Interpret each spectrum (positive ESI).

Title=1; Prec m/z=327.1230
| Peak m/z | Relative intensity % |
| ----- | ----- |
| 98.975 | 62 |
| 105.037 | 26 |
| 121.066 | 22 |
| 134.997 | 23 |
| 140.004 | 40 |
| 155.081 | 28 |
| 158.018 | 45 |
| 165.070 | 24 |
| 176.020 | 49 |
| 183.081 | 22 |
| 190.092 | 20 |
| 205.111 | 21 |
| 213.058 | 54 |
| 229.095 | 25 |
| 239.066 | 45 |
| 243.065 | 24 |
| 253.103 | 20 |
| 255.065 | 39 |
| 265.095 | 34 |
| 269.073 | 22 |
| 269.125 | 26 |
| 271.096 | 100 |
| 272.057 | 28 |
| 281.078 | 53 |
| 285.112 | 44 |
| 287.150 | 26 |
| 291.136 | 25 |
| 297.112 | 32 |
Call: Best ion formula, uncertain: C19H19O5+. A better scan would help confirm this. tR 332 s.

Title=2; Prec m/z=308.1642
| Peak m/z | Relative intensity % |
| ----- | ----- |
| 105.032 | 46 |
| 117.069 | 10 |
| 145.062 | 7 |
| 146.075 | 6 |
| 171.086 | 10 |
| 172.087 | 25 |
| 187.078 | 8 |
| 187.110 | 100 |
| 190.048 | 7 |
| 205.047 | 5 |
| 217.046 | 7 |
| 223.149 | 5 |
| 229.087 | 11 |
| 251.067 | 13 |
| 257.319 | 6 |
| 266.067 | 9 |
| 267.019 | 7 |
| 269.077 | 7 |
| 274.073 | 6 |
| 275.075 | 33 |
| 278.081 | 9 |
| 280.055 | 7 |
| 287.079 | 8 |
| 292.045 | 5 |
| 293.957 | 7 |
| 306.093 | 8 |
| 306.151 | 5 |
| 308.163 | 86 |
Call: Likely formula C20H21NO2 ([M+H]+, ion C20H22NO2+). tR 321 s.
Chance of each structure for C20H21NO2 [M+H]+: 29% CC1(C)C=Cc2cc(CCNC(=O)c3ccccc3)ccc2O1; 3% N-[(2,2,6-trimethylchromen-3-yl)methyl]benzamide, Cc1ccc2c(c1)C=C(CNC(=O)c1ccccc1)C(C)(C)O2; 68% other
Peak assignments: 105.032 C7H5O+; 117.069 C9H9+; 187.110 C13H15O+; 223.149 C17H19+ (C3H3NO2 lost); 308.163 C20H22NO2+ precursor

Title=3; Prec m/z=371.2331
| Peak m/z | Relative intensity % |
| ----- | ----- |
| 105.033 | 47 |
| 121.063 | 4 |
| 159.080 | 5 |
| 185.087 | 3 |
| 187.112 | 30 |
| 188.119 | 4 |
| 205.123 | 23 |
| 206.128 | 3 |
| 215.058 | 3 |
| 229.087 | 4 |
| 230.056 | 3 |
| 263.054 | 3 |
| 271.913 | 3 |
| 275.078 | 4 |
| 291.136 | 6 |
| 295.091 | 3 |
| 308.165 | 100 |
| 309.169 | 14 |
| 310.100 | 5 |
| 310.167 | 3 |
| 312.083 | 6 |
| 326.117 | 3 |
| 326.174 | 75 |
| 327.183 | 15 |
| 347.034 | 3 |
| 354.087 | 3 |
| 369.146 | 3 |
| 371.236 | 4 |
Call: Best ion formula, uncertain: C22H31N2O3+. tR 321 s.
Peak assignments: 105.033 C7H5O+; 159.080 C11H11O+; 187.112 C13H15O+; 205.123 C13H17O2+; 229.087 C14H13O3+; 308.165 C20H22NO2+ (C2H9NO lost); 326.174 C20H24NO3+ (C2H7N lost); 371.236 C22H31N2O3+ precursor

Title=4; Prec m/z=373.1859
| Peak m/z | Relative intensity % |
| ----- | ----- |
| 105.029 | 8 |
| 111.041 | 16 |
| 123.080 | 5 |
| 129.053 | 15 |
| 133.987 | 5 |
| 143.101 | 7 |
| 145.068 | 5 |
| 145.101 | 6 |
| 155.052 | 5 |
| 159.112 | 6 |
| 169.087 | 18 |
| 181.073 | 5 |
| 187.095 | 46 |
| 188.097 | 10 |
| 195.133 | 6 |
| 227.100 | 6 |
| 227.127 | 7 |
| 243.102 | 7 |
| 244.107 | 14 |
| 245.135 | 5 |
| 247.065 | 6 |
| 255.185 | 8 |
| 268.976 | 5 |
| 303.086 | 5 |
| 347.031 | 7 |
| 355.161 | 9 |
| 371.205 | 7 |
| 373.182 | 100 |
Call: The ion is C18H29O8+. A better scan would help confirm this. tR 316 s.

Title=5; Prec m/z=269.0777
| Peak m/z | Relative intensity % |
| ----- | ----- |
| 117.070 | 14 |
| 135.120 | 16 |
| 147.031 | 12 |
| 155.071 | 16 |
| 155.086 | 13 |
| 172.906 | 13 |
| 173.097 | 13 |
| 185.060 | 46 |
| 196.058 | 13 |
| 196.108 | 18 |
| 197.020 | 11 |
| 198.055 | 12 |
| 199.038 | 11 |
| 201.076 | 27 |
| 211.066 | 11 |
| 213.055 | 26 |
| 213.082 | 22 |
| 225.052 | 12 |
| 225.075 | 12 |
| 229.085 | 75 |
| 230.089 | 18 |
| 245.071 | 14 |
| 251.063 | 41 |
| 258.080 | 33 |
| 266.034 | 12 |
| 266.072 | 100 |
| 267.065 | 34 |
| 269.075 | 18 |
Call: Best ion formula, uncertain: C14H14NaO4+. A better scan would help confirm this. Much of the strong signal is not assigned to this ion. tR 323 s.

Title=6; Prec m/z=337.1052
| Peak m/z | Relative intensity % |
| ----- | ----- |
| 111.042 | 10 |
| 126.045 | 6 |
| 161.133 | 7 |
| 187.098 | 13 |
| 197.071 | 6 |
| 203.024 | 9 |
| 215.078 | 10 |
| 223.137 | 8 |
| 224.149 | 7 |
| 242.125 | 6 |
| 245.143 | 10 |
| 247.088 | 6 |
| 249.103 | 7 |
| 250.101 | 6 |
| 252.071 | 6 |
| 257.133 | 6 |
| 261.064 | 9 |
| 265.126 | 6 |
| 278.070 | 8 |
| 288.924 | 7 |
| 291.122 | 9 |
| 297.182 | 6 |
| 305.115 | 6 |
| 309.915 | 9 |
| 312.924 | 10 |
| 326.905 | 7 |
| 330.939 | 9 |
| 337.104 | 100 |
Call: Best ion formula, uncertain: C18H18NaO5+. Another ion of the same compound would help confirm this. tR 337 s.

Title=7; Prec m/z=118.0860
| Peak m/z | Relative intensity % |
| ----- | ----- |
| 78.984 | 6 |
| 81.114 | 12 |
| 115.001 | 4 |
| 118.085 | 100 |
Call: Best ion formula, uncertain: C5H12NO2+. tR 313 s.

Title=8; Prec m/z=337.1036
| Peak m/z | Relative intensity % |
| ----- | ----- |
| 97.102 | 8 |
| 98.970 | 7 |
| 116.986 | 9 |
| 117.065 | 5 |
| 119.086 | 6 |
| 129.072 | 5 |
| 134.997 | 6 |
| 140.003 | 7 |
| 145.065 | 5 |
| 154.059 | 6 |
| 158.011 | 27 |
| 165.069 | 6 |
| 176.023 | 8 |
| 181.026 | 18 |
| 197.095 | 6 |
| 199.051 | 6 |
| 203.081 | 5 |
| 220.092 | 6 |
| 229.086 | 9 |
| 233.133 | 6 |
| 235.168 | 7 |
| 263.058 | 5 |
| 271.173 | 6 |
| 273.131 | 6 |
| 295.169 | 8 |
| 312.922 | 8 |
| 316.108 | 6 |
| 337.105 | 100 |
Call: Best ion formula, uncertain: C18H18NaO5+. Another ion of the same compound would help confirm this. tR 334 s.

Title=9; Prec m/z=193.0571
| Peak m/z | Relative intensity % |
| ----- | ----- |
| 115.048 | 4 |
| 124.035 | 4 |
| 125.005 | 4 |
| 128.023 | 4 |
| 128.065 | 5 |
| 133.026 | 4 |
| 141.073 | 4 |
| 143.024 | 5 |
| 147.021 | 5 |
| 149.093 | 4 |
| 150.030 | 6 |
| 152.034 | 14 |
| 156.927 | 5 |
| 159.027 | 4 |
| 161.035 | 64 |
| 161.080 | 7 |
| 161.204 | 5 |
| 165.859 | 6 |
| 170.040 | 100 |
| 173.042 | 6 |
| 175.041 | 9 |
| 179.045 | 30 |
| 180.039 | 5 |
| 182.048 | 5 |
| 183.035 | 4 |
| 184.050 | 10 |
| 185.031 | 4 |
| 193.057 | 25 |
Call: Likely calcium adduct ion: CaC6H17O2S+. tR 327 s.

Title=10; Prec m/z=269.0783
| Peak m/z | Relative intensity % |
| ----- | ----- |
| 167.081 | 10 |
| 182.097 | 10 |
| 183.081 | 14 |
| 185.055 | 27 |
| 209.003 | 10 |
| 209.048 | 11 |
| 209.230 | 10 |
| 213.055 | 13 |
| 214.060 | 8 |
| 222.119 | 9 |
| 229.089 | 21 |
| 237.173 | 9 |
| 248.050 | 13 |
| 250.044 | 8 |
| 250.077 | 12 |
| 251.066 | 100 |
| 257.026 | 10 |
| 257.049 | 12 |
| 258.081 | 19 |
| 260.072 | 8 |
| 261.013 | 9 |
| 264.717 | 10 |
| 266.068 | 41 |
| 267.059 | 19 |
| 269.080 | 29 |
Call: Best ion formula, uncertain: C14H14NaO4+. A better scan would help confirm this. tR 323 s.

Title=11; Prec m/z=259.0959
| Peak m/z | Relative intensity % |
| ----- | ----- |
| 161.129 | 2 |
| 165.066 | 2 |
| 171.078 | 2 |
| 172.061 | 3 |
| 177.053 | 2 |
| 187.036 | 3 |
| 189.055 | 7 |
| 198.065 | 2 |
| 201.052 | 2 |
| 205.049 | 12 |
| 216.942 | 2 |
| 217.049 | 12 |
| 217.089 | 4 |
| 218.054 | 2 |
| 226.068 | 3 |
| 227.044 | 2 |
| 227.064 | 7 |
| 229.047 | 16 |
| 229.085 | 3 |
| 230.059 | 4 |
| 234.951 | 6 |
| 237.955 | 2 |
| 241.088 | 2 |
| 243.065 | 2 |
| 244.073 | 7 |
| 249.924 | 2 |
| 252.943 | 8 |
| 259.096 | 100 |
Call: Likely formula C15H14O4 ([M+H]+, ion C15H15O4+). tR 315 s.

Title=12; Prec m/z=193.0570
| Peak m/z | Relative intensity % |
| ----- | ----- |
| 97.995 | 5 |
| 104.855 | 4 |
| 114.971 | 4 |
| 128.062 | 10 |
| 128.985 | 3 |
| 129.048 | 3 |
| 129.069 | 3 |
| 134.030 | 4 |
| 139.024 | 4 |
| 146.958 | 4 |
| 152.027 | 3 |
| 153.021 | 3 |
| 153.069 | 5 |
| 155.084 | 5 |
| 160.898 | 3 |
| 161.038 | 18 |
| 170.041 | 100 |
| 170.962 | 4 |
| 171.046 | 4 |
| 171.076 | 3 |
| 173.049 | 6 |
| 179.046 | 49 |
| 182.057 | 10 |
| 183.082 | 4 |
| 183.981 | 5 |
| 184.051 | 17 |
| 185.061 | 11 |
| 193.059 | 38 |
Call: Likely calcium adduct ion: CaC6H17O2S+. tR 322 s.

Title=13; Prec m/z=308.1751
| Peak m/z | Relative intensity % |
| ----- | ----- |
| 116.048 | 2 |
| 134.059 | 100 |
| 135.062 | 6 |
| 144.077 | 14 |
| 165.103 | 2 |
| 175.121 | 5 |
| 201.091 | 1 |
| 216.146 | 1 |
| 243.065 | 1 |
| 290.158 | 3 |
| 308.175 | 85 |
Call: [M+H]+ of C19H21N3O, probably Evodiamide, CNc1ccccc1C(=O)N(C)CCc1c[nH]c2ccccc12. tR 313 s.
Chance of each structure for C19H21N3O [M+H]+: 74% Evodiamide, CNc1ccccc1C(=O)N(C)CCc1c[nH]c2ccccc12; 26% other
Peak assignments: 134.059 C8H8NO+ (*C(=O)c1ccccc1NC); 175.121 C11H15N2+ (*N(C)CCc1c[nH]c2ccccc12); 308.175 C19H22N3O+ precursor

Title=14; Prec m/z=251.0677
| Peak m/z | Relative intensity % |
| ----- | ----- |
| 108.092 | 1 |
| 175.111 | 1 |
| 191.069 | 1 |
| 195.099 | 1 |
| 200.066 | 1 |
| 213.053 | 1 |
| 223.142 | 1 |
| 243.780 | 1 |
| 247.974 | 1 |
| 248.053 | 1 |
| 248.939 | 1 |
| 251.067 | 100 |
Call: Best ion formula, uncertain: C14H12NaO3+. A better scan would help confirm this. tR 322 s.

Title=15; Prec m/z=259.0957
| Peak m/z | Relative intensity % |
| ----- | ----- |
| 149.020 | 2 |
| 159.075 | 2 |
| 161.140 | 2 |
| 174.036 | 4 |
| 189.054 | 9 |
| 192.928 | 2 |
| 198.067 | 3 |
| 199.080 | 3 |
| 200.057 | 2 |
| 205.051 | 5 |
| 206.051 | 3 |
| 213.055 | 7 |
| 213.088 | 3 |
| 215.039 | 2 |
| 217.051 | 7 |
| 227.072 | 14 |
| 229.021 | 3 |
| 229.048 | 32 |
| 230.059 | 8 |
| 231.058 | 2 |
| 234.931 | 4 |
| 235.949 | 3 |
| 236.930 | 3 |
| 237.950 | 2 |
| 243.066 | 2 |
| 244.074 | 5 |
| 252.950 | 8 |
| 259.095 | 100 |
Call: Likely formula C15H14O4 ([M+H]+, ion C15H15O4+). Likely class: Coumarins and derivatives. tR 313 s.
Chance of each structure for C15H14O4 [M+H]+: 8% Xanthoxyletin, COc1c2c(cc3oc(=O)ccc13)OC(C)(C)C=C2; 3% 5-Methoxyseselin, COc1cc2c(c3oc(=O)ccc13)C=CC(C)(C)O2; 89% other
Peak assignments: 189.054 C11H9O3+ (C4H6O lost); 213.055 C13H9O3+ (C2H6O lost); 217.051 C12H9O4+ (C3H6 lost); 229.048 C13H9O4+ (C2H6 lost); 243.066 C14H11O4+ (CH4 lost); 259.095 C15H15O4+ precursor

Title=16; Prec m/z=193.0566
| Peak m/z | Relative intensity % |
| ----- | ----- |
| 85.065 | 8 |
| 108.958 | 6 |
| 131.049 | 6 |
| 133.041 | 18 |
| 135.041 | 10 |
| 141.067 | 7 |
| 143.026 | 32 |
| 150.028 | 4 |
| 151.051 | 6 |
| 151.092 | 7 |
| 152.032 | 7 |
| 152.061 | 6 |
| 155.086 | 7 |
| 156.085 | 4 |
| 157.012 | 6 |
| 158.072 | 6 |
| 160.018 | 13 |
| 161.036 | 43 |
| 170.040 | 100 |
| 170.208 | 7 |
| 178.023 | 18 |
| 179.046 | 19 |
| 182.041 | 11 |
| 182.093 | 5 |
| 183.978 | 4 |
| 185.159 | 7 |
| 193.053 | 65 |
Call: Likely calcium adduct ion: CaC6H17O2S+. tR 332 s.

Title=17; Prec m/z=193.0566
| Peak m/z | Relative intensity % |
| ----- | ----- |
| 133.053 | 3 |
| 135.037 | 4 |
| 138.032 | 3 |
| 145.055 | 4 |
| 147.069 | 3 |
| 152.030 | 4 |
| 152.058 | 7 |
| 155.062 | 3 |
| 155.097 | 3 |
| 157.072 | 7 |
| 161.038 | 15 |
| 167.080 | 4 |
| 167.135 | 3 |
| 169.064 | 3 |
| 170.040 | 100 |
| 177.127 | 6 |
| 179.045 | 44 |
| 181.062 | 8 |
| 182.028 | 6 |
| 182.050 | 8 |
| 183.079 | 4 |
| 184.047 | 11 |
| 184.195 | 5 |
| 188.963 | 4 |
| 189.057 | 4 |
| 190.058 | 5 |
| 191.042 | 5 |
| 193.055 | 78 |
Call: Likely calcium adduct ion: CaC6H17O2S+. tR 324 s.

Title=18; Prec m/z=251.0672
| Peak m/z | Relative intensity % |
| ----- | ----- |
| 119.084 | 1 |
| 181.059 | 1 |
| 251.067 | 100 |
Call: The ion is C14H12NaO3+. Another ion of the same compound would help confirm this. tR 323 s.

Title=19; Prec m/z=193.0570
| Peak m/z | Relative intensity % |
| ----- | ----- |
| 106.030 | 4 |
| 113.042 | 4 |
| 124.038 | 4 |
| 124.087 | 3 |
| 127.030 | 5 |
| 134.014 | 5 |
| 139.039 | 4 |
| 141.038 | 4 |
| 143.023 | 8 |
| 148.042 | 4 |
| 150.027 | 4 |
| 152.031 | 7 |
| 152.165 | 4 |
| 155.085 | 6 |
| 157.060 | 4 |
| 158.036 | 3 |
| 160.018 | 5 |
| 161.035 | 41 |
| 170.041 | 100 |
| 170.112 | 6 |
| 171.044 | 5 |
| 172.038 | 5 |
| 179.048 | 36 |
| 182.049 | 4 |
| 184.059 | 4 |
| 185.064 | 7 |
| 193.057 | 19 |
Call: Likely calcium adduct ion: CaC6H17O2S+. tR 326 s.

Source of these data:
Species: Citrus sinensis
Mass spectrometer: maXis 4G
Preparation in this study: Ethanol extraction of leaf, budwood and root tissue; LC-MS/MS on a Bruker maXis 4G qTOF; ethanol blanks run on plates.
Sample metadata: strain: Hamlin scion; extract: ethanol; material: Roots
Project: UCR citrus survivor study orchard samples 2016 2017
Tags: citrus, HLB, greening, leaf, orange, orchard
